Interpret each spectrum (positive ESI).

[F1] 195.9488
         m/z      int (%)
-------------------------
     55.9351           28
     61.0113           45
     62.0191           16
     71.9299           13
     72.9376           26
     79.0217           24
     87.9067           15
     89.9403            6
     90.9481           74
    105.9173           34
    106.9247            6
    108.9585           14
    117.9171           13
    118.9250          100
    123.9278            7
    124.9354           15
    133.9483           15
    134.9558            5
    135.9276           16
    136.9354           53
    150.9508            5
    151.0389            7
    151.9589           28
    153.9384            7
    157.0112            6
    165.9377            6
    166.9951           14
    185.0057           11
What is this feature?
Likely inorganic or metal-containing ion. Confidence 0.80. Retention time: 1.5 min.

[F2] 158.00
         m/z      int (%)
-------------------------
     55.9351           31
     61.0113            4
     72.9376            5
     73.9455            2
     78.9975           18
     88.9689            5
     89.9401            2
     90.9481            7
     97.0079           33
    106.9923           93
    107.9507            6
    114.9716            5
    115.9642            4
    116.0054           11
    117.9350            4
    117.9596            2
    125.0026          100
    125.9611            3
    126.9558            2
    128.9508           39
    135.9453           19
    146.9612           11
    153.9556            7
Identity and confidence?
Likely inorganic or metal-containing ion. Confidence 0.80. Retention time: 1.5 min.

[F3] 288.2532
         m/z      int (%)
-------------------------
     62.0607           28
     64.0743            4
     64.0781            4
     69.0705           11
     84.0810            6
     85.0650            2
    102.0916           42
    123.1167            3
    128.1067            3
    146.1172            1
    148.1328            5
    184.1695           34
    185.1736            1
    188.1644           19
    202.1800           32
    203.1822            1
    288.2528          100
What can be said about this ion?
Fragments with one fitting formula: 102.0916 C5H12NO+, 85.0650 C5H9O+, 84.0810 C5H10N+, 69.0705 C5H9+, 62.0607 C2H8NO+. Retention time: 1.5 min.

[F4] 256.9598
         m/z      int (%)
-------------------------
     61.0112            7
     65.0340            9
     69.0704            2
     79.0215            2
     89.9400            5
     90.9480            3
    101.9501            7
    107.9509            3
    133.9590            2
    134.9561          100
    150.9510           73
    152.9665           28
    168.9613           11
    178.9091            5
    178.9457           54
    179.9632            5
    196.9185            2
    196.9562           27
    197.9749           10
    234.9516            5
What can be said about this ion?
Likely inorganic or metal-containing ion. Confidence 0.80. Retention time: 1.5 min.

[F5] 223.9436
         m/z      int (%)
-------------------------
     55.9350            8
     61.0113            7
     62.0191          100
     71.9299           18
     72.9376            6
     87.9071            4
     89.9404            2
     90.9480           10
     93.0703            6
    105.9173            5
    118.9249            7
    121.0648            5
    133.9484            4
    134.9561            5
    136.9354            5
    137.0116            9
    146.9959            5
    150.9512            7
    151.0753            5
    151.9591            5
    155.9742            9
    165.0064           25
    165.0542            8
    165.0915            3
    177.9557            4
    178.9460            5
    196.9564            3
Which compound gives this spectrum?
Likely inorganic or metal-containing ion. Confidence 0.80. Retention time: 1.5 min.

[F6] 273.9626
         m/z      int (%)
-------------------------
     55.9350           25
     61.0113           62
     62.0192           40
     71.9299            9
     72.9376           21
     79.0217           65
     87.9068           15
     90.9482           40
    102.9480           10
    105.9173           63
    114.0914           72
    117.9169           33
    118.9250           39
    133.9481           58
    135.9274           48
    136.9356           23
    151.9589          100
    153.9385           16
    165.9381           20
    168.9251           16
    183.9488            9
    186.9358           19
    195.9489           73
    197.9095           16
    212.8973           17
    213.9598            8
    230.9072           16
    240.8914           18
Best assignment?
Likely inorganic or metal-containing ion. Confidence 0.80. Retention time: 1.5 min.

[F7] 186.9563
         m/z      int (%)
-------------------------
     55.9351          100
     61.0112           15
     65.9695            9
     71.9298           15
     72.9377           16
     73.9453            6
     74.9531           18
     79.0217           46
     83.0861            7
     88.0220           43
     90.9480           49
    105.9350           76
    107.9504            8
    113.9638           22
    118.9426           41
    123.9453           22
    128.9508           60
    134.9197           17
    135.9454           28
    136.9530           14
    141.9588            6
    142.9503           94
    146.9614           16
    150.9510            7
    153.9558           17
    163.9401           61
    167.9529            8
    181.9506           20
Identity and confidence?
Likely inorganic or metal-containing ion. Confidence 0.80. Retention time: 1.5 min.

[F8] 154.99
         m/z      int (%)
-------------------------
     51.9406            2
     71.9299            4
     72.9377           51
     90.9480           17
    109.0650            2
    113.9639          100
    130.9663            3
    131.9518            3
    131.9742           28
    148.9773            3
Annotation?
Likely inorganic or metal-containing ion. Confidence 0.80. Retention time: 1.5 min.

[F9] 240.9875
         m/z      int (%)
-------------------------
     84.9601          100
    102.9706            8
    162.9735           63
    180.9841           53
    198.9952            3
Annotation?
Likely inorganic or metal-containing ion. Confidence 0.80. Retention time: 1.6 min.

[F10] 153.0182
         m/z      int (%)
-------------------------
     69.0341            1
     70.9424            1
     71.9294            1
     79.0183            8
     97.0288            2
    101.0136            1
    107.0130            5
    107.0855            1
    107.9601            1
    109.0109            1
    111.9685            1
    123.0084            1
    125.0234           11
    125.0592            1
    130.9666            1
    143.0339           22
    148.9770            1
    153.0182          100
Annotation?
Fragments with one fitting formula: 125.0234 C6H5O3+, 97.0288 C5H5O2+, 79.0183 C5H3O+. Retention time: 1.6 min.

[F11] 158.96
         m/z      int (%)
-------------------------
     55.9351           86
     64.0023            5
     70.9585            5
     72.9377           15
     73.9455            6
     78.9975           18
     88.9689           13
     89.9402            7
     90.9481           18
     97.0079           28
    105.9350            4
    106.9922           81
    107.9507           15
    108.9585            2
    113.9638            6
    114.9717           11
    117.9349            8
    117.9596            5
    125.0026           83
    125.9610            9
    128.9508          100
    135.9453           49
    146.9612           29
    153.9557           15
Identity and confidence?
Likely inorganic or metal-containing ion. Confidence 0.80. Retention time: 1.6 min.

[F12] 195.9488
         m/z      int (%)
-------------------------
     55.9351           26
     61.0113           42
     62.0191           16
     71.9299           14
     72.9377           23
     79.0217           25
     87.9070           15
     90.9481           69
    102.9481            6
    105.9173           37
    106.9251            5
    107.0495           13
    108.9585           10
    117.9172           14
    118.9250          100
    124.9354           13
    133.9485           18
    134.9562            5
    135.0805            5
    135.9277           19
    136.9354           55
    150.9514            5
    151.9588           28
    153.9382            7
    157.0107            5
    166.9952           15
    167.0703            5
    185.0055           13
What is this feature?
Likely inorganic or metal-containing ion. Confidence 0.80. Retention time: 1.6 min.

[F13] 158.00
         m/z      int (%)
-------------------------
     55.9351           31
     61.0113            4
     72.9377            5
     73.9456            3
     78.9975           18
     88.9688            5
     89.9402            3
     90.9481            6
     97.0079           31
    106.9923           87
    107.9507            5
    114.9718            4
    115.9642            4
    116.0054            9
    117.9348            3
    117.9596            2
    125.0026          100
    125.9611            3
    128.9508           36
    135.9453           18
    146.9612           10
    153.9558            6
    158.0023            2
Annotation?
Likely inorganic or metal-containing ion. Confidence 0.80. Retention time: 1.6 min.

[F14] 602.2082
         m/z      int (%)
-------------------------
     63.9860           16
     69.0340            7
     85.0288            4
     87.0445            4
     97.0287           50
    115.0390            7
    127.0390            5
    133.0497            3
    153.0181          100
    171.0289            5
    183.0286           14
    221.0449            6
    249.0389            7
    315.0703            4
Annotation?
Fragments with one fitting formula: 127.0390 C6H7O3+, 115.0390 C5H7O3+, 97.0287 C5H5O2+, 69.0340 C4H5O+. Retention time: 1.6 min.

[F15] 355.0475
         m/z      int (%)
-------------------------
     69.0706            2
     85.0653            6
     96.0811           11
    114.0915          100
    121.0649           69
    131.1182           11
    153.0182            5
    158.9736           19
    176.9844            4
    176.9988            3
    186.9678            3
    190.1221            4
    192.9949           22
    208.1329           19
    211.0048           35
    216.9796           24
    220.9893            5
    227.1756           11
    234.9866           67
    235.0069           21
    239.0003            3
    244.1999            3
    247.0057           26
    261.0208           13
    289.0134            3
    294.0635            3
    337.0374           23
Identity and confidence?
Fragments with one fitting formula: 131.1182 C6H15N2O+, 121.0649 C8H9O+, 114.0915 C6H12NO+, 96.0811 C6H10N+, 85.0653 C5H9O+. Retention time: 1.6 min.

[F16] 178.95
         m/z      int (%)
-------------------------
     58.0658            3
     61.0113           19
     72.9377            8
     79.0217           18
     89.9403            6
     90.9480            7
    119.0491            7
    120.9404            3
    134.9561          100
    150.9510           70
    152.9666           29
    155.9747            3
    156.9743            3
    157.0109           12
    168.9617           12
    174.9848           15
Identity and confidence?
Likely inorganic or metal-containing ion. Confidence 0.80. Retention time: 1.6 min.

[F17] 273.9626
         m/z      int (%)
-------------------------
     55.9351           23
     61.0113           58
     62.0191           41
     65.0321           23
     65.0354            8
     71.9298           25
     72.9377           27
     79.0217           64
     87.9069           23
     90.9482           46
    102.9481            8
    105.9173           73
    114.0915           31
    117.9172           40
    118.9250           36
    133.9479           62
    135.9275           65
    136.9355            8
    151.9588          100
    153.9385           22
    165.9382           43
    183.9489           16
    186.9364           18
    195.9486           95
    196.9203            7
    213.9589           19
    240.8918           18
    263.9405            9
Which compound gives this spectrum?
Likely inorganic or metal-containing ion. Confidence 0.80. Retention time: 1.6 min.

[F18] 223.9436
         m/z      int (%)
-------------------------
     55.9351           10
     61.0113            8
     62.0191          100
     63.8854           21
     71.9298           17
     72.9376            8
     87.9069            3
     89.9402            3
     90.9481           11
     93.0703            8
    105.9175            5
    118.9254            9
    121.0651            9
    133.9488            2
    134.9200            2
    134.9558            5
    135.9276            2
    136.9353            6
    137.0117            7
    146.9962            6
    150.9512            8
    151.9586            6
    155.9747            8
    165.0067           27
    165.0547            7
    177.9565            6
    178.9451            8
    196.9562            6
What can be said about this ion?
Likely inorganic or metal-containing ion. Confidence 0.80. Retention time: 1.6 min.

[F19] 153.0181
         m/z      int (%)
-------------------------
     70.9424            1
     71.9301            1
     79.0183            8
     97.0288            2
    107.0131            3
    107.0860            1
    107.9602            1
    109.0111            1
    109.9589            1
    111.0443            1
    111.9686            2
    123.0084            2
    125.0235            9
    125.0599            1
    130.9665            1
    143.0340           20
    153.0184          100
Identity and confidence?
Fragments with one fitting formula: 125.0235 C6H5O3+, 97.0288 C5H5O2+, 79.0183 C5H3O+. Retention time: 1.6 min.

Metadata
Sample origin: Euphorbiaceae
Acquired on: Q-Exactive Plus
Preparation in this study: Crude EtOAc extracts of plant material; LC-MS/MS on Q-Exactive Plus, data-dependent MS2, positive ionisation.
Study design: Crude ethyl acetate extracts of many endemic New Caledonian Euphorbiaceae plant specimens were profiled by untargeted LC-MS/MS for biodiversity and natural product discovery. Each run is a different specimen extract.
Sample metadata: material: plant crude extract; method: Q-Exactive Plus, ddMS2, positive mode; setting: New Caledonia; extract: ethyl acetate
Data set: New Caledonian Euphorbiaceae part2
Accession: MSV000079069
